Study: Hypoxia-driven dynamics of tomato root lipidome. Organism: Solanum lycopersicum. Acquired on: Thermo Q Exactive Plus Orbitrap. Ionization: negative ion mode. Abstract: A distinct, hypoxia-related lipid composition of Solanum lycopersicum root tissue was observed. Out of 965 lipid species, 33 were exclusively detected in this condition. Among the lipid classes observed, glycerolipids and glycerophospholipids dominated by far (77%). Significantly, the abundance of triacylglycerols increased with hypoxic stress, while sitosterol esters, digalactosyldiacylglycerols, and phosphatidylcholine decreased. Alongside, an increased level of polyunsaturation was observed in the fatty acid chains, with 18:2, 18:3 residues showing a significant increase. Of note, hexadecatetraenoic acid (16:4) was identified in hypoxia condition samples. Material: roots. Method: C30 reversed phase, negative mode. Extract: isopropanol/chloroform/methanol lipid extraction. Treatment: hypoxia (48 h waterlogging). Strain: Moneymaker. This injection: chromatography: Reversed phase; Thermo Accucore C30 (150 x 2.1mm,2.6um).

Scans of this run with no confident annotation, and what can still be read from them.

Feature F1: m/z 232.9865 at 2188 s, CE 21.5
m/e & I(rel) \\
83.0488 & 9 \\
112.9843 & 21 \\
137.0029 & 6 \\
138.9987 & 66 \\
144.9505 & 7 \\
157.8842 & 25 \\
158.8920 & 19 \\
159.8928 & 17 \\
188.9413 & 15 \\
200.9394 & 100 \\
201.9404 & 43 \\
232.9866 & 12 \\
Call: Likely inorganic or metal-containing ion. The spectrum may be mixed.

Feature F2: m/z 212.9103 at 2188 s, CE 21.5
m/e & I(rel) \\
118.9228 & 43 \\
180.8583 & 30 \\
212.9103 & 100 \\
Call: Likely inorganic or metal-containing ion.

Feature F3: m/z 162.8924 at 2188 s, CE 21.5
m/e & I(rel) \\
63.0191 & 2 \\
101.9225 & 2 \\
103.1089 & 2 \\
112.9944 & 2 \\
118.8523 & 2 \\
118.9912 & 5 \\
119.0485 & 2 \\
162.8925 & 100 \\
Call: Likely inorganic or metal-containing ion. A better scan would help confirm this.

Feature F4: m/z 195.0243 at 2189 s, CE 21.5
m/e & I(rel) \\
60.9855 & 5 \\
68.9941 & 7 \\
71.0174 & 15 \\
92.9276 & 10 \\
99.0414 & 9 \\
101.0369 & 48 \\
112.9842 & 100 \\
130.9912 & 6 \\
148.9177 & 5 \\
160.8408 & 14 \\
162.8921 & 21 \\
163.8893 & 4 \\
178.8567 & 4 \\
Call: Likely inorganic or metal-containing ion. The spectrum may be mixed.

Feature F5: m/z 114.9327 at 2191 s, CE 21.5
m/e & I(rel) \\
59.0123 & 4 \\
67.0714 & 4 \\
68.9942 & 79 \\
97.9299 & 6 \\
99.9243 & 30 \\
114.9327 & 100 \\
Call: Likely inorganic or metal-containing ion. A better scan would help confirm this. The spectrum may be mixed.

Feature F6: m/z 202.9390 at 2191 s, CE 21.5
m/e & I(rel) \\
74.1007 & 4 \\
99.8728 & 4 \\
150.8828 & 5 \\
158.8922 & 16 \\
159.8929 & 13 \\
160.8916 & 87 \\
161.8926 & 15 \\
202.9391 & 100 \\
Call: Likely inorganic or metal-containing ion.

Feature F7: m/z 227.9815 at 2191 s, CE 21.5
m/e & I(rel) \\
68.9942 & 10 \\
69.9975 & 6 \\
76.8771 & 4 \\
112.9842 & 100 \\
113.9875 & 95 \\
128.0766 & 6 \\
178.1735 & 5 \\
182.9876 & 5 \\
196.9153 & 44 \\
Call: Likely inorganic or metal-containing ion.

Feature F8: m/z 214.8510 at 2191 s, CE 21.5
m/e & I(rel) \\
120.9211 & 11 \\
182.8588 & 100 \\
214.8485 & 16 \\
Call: Likely inorganic or metal-containing ion. A better scan would help confirm this. The spectrum may be mixed.

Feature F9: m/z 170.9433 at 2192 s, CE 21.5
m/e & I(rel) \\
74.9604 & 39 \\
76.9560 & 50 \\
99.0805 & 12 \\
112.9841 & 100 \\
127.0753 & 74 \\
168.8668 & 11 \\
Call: Likely inorganic or metal-containing ion.

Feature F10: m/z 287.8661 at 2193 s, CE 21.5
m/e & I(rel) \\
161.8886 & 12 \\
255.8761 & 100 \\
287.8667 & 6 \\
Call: Likely inorganic or metal-containing ion. A better scan would help confirm this.

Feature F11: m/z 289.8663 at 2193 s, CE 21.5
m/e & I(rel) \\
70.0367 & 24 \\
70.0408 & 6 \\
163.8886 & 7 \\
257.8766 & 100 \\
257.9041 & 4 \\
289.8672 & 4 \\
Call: Likely inorganic or metal-containing ion.

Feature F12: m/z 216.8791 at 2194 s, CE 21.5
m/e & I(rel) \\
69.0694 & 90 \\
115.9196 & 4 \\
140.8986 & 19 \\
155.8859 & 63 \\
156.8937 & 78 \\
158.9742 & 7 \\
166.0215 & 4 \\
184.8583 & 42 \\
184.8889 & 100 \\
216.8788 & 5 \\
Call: Likely inorganic or metal-containing ion.

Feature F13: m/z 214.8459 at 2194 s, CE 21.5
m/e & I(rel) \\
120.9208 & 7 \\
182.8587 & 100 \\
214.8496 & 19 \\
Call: Likely inorganic or metal-containing ion. The spectrum may be mixed.

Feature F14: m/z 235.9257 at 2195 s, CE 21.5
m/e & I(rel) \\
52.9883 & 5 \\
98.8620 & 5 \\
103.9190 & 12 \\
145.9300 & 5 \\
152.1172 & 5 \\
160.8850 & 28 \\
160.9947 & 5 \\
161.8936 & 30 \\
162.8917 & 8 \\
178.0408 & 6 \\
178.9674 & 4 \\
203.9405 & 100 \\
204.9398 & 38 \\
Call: Likely inorganic or metal-containing ion. The spectrum may be mixed.

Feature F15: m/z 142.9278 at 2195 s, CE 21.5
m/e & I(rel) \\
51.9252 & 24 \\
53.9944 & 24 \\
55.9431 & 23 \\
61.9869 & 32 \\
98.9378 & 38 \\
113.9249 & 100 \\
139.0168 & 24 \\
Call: Likely inorganic or metal-containing ion. A better scan would help confirm this.

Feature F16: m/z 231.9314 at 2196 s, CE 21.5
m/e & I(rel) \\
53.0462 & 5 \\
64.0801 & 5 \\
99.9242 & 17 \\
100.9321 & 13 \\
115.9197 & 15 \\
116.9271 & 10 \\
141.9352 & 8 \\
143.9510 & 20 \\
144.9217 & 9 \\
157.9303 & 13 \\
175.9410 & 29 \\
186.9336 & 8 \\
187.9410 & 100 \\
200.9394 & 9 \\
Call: Likely inorganic or metal-containing ion.

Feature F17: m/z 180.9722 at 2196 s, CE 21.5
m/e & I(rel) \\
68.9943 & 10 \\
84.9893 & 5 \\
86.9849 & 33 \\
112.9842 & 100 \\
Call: Likely inorganic or metal-containing ion.

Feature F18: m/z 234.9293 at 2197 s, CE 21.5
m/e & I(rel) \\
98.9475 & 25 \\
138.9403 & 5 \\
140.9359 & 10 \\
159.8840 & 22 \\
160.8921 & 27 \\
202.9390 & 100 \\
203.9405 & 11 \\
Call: Likely inorganic or metal-containing ion.

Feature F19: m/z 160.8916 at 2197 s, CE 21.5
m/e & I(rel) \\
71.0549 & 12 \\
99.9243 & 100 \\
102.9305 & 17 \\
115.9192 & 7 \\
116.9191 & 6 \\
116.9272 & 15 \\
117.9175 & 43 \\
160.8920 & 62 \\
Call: Likely inorganic or metal-containing ion. The spectrum may be mixed.

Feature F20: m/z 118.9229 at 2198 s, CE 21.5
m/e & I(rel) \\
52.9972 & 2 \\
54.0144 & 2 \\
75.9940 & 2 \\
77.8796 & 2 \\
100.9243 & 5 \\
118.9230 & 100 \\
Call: Likely inorganic or metal-containing ion. A better scan would help confirm this. The spectrum may be mixed.

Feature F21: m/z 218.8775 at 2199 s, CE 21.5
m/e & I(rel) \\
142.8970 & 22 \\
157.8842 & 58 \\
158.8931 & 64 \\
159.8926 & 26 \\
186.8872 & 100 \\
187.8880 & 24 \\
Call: Likely inorganic or metal-containing ion.

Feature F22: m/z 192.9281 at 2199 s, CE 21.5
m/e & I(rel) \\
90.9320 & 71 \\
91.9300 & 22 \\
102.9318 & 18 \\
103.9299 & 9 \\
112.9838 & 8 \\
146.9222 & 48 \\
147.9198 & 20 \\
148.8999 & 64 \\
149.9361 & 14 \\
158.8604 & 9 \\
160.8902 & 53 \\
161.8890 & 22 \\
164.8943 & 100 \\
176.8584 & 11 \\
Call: Likely inorganic or metal-containing ion. The spectrum may be mixed.

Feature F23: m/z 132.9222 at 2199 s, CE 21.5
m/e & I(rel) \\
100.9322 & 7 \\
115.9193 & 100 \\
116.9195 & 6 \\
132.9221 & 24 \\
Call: Likely inorganic or metal-containing ion. A better scan would help confirm this.

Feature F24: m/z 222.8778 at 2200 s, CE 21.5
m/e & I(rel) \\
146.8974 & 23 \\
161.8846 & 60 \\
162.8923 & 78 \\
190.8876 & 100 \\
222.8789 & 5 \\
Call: Likely inorganic or metal-containing ion.

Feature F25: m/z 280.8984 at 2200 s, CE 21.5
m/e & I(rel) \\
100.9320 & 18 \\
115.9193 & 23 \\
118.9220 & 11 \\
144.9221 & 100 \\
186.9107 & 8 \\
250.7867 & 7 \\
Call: Likely inorganic or metal-containing ion.

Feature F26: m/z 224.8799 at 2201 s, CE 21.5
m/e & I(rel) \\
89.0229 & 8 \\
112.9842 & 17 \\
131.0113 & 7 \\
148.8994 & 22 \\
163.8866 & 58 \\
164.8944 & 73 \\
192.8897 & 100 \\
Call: Likely inorganic or metal-containing ion.

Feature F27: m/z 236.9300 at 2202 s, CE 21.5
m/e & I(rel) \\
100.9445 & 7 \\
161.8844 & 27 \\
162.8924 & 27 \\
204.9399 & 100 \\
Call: Likely inorganic or metal-containing ion.

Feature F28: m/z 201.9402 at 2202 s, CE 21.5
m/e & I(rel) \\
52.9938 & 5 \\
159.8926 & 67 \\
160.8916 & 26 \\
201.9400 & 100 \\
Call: Likely inorganic or metal-containing ion. A better scan would help confirm this.

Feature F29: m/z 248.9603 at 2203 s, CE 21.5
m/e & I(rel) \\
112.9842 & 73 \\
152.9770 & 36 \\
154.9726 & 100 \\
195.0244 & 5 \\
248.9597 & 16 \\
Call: Likely inorganic or metal-containing ion.
